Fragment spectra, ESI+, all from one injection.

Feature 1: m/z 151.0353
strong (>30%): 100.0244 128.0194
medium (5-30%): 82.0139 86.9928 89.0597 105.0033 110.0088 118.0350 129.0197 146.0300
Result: Likely magnesium adduct ion: MgC5H7N2O2+. Estimated probability 0.79. RT 1.3 min.

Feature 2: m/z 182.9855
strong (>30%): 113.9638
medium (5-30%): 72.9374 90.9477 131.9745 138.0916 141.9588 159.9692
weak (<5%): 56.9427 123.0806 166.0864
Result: Likely inorganic or metal-containing ion. Estimated probability 0.80. RT 1.3 min.

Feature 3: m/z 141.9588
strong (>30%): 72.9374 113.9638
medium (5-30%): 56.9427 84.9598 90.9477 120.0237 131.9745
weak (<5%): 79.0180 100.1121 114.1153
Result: Likely inorganic or metal-containing ion. Estimated probability 0.80. RT 1.4 min.

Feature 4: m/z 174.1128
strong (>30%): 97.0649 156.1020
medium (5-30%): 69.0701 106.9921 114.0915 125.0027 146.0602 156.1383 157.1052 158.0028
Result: Likely formula C8H15NO3 ([M+H]+, ion C8H16NO3+). Estimated probability 0.77. RT 1.4 min.
Fragment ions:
69.0701: C5H9+
97.0649: C6H9O+ (C2H7NO2 lost)
114.0915: C6H12NO+ (C2H4O2 lost)
156.1020: C8H14NO2+ (H2O lost)

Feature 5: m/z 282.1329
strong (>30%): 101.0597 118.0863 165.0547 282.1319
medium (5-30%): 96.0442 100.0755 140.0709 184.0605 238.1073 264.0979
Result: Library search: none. Ranked ion formulas (unconfirmed): C14H20NO5+ (score 0.90, explains 87%). If right, neutral C14H19NO5, [M+H]+. Under C14H20NO5+: main product ions: 238.1073 C12H16NO4+, 184.0605 C8H10NO4+, 165.0547 C9H9O3+, 140.0709 C7H10NO2+, 118.0863 C5H12NO2+, 101.0597 C5H9O2+, 100.0755 C5H10NO+, 96.0442 C5H6NO+. RT 1.4 min.

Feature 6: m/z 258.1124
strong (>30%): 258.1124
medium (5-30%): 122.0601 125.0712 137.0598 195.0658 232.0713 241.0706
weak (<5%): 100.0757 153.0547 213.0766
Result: Best ion formula, uncertain: C15H16NO3+. Estimated probability 0.81. RT 1.4 min.
Fragment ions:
100.0757: C5H10NO+
122.0601: C7H8NO+
137.0598: C8H9O2+
153.0547: C8H9O3+
258.1124: precursor

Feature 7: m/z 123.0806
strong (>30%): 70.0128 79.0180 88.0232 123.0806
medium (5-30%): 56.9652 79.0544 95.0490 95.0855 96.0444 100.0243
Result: Likely formula C8H10O ([M+H]+, ion C8H11O+). RT 1.4 min.

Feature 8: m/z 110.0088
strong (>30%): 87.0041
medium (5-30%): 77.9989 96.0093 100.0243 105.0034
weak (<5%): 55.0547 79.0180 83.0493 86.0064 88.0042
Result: Likely magnesium adduct ion: MgC3H4NO2+. Estimated probability 0.94. RT 1.4 min.

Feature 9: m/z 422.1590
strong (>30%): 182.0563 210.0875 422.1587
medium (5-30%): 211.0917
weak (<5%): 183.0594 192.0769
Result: Tentatively O=c1n(CCCN2CCN(c3ccc(O)c(Cl)c3)CC2)nc2n1C=CC(O)C2O (C19H24ClN5O4, [M+H]+). Estimated probability 0.50. RT 1.4 min.
Fragment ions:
182.0563: C7H8N3O3+
192.0769: C9H10N3O2+
210.0875: C9H12N3O3+
422.1587: precursor
Possible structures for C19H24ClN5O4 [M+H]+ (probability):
O=c1n(CCCN2CCN(c3ccc(O)c(Cl)c3)CC2)nc2n1C=CC(O)C2O (0.50)
other (0.50)

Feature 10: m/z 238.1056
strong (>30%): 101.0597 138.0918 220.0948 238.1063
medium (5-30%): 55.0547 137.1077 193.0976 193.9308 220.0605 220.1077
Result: Tentatively 3-methyl-2-(4-oxopentanoylamino)butanoic acid, CC(=O)CCC(=O)NC(C(=O)O)C(C)C (C10H17NO4, [M+Na]+). Another ion of the same compound would help confirm this. Estimated probability 0.52. RT 1.5 min.
Fragment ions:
55.0547: C4H7+
101.0597: C5H9O2+
138.0918: C8H12NO+
220.0948: C10H15NNaO3+ (H2O lost)
238.1063: precursor

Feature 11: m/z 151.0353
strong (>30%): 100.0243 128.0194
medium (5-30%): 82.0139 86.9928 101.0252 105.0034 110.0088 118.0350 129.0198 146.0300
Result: Likely magnesium adduct ion: MgC5H7N2O2+. Estimated probability 0.79. RT 1.5 min.

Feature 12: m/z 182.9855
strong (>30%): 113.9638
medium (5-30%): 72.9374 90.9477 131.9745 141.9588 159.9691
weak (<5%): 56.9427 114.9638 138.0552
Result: Likely inorganic or metal-containing ion. Estimated probability 0.80. RT 1.5 min.

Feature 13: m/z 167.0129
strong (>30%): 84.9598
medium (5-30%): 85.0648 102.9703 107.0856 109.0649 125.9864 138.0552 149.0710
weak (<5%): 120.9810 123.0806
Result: Likely calcium adduct ion: CaC5H7N2O2+. Estimated probability 0.54. RT 1.5 min.

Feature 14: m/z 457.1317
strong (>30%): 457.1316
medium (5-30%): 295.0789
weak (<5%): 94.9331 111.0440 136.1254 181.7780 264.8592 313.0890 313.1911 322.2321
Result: Best ion formula, uncertain: C18H26NaO12+. Estimated probability 0.71. RT 1.5 min.
Fragment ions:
111.0440: C6H7O2+
295.0789: C12H16NaO7+
313.0890: C12H18NaO8+
457.1316: precursor

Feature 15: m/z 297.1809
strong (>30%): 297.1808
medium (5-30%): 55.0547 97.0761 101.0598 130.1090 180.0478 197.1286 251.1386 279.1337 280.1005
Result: The ion is C15H25N2O4+. This scan alone may not settle the call. Estimated probability 0.92. RT 1.5 min.
Fragment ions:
55.0547: C4H7+
97.0761: C5H9N2+
101.0598: C5H9O2+
197.1286: C10H17N2O2+
251.1386: C13H19N2O3+ (C2H6O lost)
297.1808: precursor

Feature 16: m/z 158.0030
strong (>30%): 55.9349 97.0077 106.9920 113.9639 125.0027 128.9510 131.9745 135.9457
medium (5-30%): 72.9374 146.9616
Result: Likely iron adduct ion: FeC5H10O2+. Estimated probability 0.97. RT 1.6 min.

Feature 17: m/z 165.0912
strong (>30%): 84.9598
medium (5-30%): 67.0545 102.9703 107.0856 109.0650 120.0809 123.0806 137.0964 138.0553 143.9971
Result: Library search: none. No formula scored well. By mass alone: 137.0964 C9H13O+, 123.0806 C8H11O+, 120.0809 C8H10N+, 109.0650 C7H9O+, 107.0856 C8H11+, 67.0545 C5H7+. RT 1.6 min.

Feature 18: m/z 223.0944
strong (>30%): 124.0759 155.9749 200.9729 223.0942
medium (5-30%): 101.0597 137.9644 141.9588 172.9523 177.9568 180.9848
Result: Likely inorganic or metal-containing ion. This scan alone may not settle the call. Estimated probability 0.78. RT 1.6 min.

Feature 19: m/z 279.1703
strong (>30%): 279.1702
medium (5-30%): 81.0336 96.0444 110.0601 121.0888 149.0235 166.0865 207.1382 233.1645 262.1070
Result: Best ion formula, uncertain: C15H23N2O3+. Estimated probability 0.86. RT 1.6 min.
Fragment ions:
81.0336: C5H5O+
96.0444: C5H6NO+
110.0601: C6H8NO+
121.0888: C8H11N+•
149.0235: C8H5O3+
166.0865: C9H12NO2+
207.1382: C13H19O2+ (C2H4N2O lost)
233.1645: C14H21N2O+ (CH2O2 lost)
279.1702: precursor
Possible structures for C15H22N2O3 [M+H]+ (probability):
H-Leu-Phe-OH, CC(C)CC(N)C(=O)NC(Cc1ccccc1)C(=O)O (0.11)
H-Ile-Phe, CCC(C)C(N)C(=O)NC(Cc1ccccc1)C(=O)O (0.09)
other (0.80)

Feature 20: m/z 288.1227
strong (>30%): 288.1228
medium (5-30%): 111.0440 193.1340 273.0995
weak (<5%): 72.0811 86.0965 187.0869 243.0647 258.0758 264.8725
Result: Best ion formula, uncertain: C16H18NO4+. Estimated probability 0.85. RT 1.6 min.
Fragment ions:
72.0811: C4H10N+
86.0965: C5H12N+
111.0440: C6H7O2+
243.0647: C14H11O4+ (C2H7N lost)
258.0758: C14H12NO4+ (C2H6 lost)
273.0995: C15H15NO4+•
288.1228: precursor

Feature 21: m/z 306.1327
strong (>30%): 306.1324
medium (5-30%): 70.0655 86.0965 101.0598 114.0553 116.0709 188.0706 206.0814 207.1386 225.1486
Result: Best ion formula, uncertain: C16H20NO5+. This scan alone may not settle the call. Estimated probability 0.75. RT 1.6 min.
Fragment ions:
70.0655: C4H8N+
86.0965: C5H12N+
101.0598: C5H9O2+
114.0553: C5H8NO2+
116.0709: C5H10NO2+
188.0706: C11H10NO2+
206.0814: C11H12NO3+
207.1386: C13H19O2+ (C3HNO3 lost)
306.1324: precursor

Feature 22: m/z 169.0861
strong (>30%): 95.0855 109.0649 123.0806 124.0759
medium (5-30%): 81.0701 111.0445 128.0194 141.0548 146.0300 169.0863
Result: Likely formula C9H12O3 ([M+H]+, ion C9H13O3+). Estimated probability 0.71. RT 1.7 min.
Fragment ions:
81.0701: C6H9+ (C3H4O3 lost)
95.0855: C7H11+ (C2H2O3 lost)
109.0649: C7H9O+ (C2H4O2 lost)
111.0445: C6H7O2+ (C3H6O lost)
123.0806: C8H11O+ (CH2O2 lost)
141.0548: C7H9O3+ (C2H4 lost)
169.0863: precursor

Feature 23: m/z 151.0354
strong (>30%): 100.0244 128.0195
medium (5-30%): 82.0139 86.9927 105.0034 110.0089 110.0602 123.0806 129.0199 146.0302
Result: Likely magnesium adduct ion: MgC5H7N2O2+. Estimated probability 0.79. RT 1.7 min.

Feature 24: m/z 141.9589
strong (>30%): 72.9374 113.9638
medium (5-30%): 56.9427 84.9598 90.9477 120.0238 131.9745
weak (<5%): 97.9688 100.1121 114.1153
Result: Likely inorganic or metal-containing ion. Estimated probability 0.80. RT 1.7 min.

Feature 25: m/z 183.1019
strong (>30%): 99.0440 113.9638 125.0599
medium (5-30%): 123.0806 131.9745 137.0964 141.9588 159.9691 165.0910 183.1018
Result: Likely formula C10H14O3 ([M+H]+, ion C10H15O3+). Some main peaks are unassigned, so the spectrum may be mixed. RT 1.7 min.

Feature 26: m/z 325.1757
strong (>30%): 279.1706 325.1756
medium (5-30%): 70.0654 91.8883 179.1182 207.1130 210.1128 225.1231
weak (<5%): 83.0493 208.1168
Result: Best ion formula, uncertain: C16H25N2O5+. Estimated probability 0.61. RT 1.7 min.
Fragment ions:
70.0654: C4H8N+
83.0493: C5H7O+
179.1182: C10H15N2O+
207.1130: C11H15N2O2+
210.1128: C11H16NO3+
225.1231: C11H17N2O3+
279.1706: C15H23N2O3+ (CH2O2 lost)
325.1756: precursor

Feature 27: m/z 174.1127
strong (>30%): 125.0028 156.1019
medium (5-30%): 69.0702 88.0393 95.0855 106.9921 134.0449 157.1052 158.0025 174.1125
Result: Likely formula C8H15NO3 ([M+H]+, ion C8H16NO3+). Estimated probability 0.78. RT 1.7 min.
Fragment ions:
69.0702: C5H9+
88.0393: C3H6NO2+ (C5H10O lost)
95.0855: C7H11+ (CH5NO3 lost)
156.1019: C8H14NO2+ (H2O lost)
174.1125: precursor
Possible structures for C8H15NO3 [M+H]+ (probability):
8-amino-3-oxooctanoic acid, NCCCCCC(=O)CC(=O)O (0.10)
other (0.90)

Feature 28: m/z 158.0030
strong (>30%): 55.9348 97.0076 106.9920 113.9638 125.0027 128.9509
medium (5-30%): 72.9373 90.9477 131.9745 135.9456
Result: Likely iron adduct ion: FeC5H10O2+. Estimated probability 0.97. RT 1.8 min.

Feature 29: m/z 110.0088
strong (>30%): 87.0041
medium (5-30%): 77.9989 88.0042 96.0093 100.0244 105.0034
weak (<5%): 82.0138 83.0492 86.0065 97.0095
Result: Likely magnesium adduct ion: MgC3H4NO2+. Estimated probability 0.94. RT 1.8 min.

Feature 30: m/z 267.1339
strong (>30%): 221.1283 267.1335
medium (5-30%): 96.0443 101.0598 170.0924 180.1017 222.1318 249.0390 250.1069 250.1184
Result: Likely formula C13H18N2O4 ([M+H]+, ion C13H19N2O4+). Estimated probability 0.79. RT 1.8 min.
Fragment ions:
96.0443: C5H6NO+
101.0598: C5H9O2+
180.1017: C10H14NO2+ (C3H5NO2 lost)
221.1283: C12H17N2O2+ (CH2O2 lost)
250.1069: C13H16NO4+ (NH3 lost)
267.1335: precursor

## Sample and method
Source: Homo sapiens
Instrument: Q Exactive
This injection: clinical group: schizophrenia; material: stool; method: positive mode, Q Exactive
Dataset: Schizophrenia and aging study
Accession: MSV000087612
